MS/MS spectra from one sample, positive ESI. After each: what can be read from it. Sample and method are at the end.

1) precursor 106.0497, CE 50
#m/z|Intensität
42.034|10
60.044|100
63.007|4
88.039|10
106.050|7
Precursor loses CH2O2 to 60.044, CH2O2 + H2O to 42.034. Assigned ions: 88.039 C3H6NO2+, 60.044 C2H6NO+, 42.034 C2H4N+. Likely SERINE, NC(CO)C(=O)O (C3H7NO3, [M+H]+). Class: Carboxylic acids and derivatives. RT 13.1 min.
Candidates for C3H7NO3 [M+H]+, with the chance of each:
- SERINE, NC(CO)C(=O)O (0.72)
- something else (0.28)

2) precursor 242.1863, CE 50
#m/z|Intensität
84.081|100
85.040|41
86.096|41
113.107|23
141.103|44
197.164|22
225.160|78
Precursor loses NH3 to 225.160, CH3NO to 197.164. Main product ions: 225.160 C12H21N2O2+, 141.103 C7H13N2O+, 113.107 C6H13N2+, 86.096 C5H12N+, 85.040 C3H5N2O+, 84.081 C5H10N+. Likely formula C12H23N3O2 ([M+H]+, ion C12H24N3O2+). RT 13.1 min.
Candidates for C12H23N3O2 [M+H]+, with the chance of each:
- 3-(4-aminobutyl)-6-(2-methylpropyl)piperazine-2,5-dione, CC(C)CC1NC(=O)C(CCCCN)NC1=O (0.34)
- 3-(4-aminobutyl)-6-[(2S)-butan-2-yl]piperazine-2,5-dione, CCC(C)C1NC(=O)C(CCCCN)NC1=O (in silico) (0.12)
- something else (0.54)

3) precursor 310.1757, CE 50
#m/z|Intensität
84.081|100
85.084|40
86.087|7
Tentatively H-Lys-Tyr-OH, NCCCCC(N)C(=O)NC(Cc1ccc(O)cc1)C(=O)O or a related isomer (C15H23N3O4, [M+H]+). Class: Carboxylic acids and derivatives. RT 13.2 min.
Candidates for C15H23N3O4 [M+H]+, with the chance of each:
- H-Lys-Tyr-OH, NCCCCC(N)C(=O)NC(Cc1ccc(O)cc1)C(=O)O (0.41)
- tyrosyllysine, NCCCCC(NC(=O)C(N)Cc1ccc(O)cc1)C(=O)O (0.07)
- something else (0.52)

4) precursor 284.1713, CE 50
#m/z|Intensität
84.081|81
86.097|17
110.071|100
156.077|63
Likely lysylhistidine, NCCCCC(N)C(=O)NC(Cc1cnc[nH]1)C(=O)O or a close isomer (C12H21N5O3, [M+H]+). Class: Carboxylic acids and derivatives. RT 13.2 min.
Candidates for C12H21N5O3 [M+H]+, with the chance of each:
- lysylhistidine, NCCCCC(N)C(=O)NC(Cc1cnc[nH]1)C(=O)O (0.71)
- something else (0.29)

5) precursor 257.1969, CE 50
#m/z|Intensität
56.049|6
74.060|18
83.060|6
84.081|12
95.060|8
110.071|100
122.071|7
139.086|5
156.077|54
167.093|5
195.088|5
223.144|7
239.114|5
Tentative composition C12H25N4O2+. The spectrum may be mixed. RT 13.2 min.

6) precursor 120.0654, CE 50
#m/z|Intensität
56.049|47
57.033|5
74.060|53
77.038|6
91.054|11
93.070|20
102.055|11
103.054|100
Precursor loses H2O to 102.055, CH2O2 to 74.060, CH2O2 + H2O to 56.049. Fragments: 102.055 C4H8NO2+, 74.060 C3H8NO+, 57.033 C3H5O+, 56.049 C3H6N+. Ion formula C4H10NO3+; adduct and structure open. RT 13.2 min.

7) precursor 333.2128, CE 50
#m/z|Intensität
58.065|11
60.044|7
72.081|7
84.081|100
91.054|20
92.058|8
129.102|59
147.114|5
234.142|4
Main product ions: 129.102 C6H13N2O+, 91.054 C7H7+, 84.081 C5H10N+, 58.065 C3H8N+. Tentatively Ser-Lys-Val, CC(C)C(NC(=O)C(CCCCN)NC(=O)C(N)CO)C(=O)O or a related isomer (C14H28N4O5, [M+H]+). Class: Polypeptides. RT 13.2 min.
Candidates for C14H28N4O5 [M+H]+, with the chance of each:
- Ser-Lys-Val, CC(C)C(NC(=O)C(CCCCN)NC(=O)C(N)CO)C(=O)O (0.57)
- something else (0.43)

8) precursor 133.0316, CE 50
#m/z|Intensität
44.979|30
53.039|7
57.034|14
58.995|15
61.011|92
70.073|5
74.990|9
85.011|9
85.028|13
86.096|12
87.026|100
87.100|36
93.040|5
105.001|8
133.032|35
Precursor loses CH2O2 to 87.026, CH4S to 85.028. Fragments with one fitting formula: 85.028 C4H5O2+, 57.034 C3H5O+, 53.039 C4H5+. Formula: undetermined. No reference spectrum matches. RT 13.2 min.

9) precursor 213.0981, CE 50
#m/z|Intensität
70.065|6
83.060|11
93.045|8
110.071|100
Tentatively Histidylglycine, NC(Cc1c[nH]cn1)C(=O)NCC(=O)O or a related isomer (C8H12N4O3, [M+H]+). Class: Carboxylic acids and derivatives. RT 13.2 min.
Candidates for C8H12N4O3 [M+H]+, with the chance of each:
- Histidylglycine, NC(Cc1c[nH]cn1)C(=O)NCC(=O)O (0.70)
- something else (0.30)

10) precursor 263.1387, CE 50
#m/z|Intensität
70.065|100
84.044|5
Peaks explained: 84.044 C4H6NO+, 70.065 C4H8N+. Tentative composition C14H19N2O3+. RT 13.2 min.

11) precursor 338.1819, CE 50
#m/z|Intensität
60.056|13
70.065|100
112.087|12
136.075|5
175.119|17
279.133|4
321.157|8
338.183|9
Tentatively Arginyltyrosine, N=C(N)NCCCC(N)C(=O)NC(Cc1ccc(O)cc1)C(=O)O or a related isomer (C15H23N5O4, [M+H]+). Class: Carboxylic acids and derivatives. RT 13.2 min.
Candidates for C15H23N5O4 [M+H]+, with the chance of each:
- Arginyltyrosine, N=C(N)NCCCC(N)C(=O)NC(Cc1ccc(O)cc1)C(=O)O (0.18)
- Kyotorphin, N=C(N)NCCCC(NC(=O)C(N)Cc1ccc(O)cc1)C(=O)O (0.10)
- something else (0.72)

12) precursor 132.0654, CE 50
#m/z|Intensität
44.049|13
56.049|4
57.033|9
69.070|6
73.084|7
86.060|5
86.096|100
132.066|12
Ion formula C5H10NO3+; adduct and structure open. Some main peaks are unassigned, so the spectrum may be mixed. The spectrum may be mixed. RT 13.2 min.

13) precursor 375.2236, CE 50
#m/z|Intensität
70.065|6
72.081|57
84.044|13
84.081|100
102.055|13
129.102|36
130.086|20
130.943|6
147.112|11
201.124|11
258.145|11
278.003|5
Tentatively glutamylvalyllysine, CC(C)C(NC(=O)C(N)CCC(=O)O)C(=O)NC(CCCCN)C(=O)O or a related isomer (C16H30N4O6, [M+H]+). Class: Polypeptides. RT 13.2 min.
Candidates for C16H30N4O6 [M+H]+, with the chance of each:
- glutamylvalyllysine, CC(C)C(NC(=O)C(N)CCC(=O)O)C(=O)NC(CCCCN)C(=O)O (0.35)
- something else (0.65)

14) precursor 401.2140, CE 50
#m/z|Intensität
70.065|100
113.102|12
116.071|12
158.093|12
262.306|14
Likely formula C16H28N6O6 ([M+H]+, ion C16H29N6O6+). This scan alone may not settle the call. RT 13.2 min.

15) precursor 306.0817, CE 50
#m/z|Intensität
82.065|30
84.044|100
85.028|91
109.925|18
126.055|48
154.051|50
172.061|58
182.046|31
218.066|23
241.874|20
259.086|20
Likely formula C11H15NO9 ([M+H]+, ion C11H16NO9+). RT 13.2 min.

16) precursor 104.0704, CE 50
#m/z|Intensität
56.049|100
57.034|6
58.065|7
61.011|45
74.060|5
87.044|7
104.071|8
Likely formula C4H9NO2 ([M+H]+, ion C4H10NO2+). RT 13.2 min.
Candidates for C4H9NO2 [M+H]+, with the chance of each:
- (3-aminooxetan-3-yl)methanol, NC1(CO)COC1 (0.11)
- something else (0.89)

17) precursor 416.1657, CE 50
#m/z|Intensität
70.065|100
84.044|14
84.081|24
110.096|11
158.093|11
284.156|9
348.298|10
Fragments with one fitting formula: 84.081 C5H10N+, 84.044 C4H6NO+, 70.065 C4H8N+. Tentative formulas, best first: C17H26N3O9+ (score 0.85, explains 81%). Top candidate: [M+H]+ of C17H25N3O9. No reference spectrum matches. The spectrum may be mixed. RT 13.2 min.

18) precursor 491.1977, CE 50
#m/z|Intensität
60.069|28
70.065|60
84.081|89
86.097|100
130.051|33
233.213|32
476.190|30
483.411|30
Likely formula C19H30N4O11 ([M+H]+, ion C19H31N4O11+). Class: Polypeptides. This scan alone may not settle the call. RT 13.2 min.
Candidates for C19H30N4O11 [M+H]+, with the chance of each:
- CC(C)CC(N)C(=O)NC(CC(=O)O)C(=O)NC(CC(=O)O)C(=O)NC(CCC(=O)O)C(=O)O (in silico) (0.12)
- Asp-Leu-Glu-Asp, CC(C)CC(NC(=O)C(N)CC(=O)O)C(=O)NC(CCC(=O)O)C(=O)NC(CC(=O)O)C(=O)O (0.04)
- something else (0.84)

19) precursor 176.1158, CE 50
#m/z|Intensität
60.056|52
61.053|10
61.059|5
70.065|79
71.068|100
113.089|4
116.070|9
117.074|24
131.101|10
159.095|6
Fragments with one fitting formula: 116.070 C5H10NO2+, 70.065 C4H8N+. Formula: undetermined. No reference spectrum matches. The spectrum may be mixed. RT 13.2 min.

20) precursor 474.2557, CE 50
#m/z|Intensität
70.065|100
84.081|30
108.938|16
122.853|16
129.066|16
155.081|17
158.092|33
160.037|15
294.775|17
Fragments with one fitting formula: 158.092 C6H12N3O2+, 84.081 C5H10N+, 70.065 C4H8N+. Formula: undetermined. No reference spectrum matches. RT 13.2 min.

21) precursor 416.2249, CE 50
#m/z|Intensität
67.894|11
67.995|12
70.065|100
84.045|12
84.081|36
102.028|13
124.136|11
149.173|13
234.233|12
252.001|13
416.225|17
Likely formula C16H29N7O6 ([M+H]+, ion C16H30N7O6+). Class: Polypeptides. This scan alone may not settle the call. RT 13.2 min.

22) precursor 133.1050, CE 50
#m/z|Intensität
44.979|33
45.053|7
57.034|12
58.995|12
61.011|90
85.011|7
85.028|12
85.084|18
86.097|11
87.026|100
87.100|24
Ion formula C6H14NO2+; adduct and structure open. What was isolated is the M+1 isotope of that ion. The spectrum may be mixed. RT 13.2 min.

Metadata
Instrument: Thermo Orbitrap Exploris 240
Run type: pooled QC
Run details: material: Bacterial cells
Data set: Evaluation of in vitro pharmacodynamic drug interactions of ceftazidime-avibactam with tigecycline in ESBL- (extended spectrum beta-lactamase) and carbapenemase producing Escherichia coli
